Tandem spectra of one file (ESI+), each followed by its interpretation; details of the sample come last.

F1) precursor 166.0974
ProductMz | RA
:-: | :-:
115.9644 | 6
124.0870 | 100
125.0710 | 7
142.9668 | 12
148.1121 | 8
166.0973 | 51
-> Small ions: 125.0710 C6H9N2O+. tR 627 s.

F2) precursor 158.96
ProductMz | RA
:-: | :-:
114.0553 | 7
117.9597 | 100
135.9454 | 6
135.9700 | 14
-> Reads as inorganic or metal-containing ion. A better scan would help confirm this. (p = 0.78). tR 627 s.

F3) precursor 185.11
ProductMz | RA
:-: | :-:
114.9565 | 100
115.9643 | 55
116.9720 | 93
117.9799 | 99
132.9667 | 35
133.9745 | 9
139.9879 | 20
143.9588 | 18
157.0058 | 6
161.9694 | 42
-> Reads as inorganic or metal-containing ion. (p = 0.80). tR 627 s.

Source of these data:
The study covers: Homo sapiens, Felis catus
Instrument: qExactive
Method: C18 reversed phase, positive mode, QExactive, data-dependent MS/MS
Extract: 70% methanol swab extract
Data set: Fermentation Festival Samples GNPS
Accession: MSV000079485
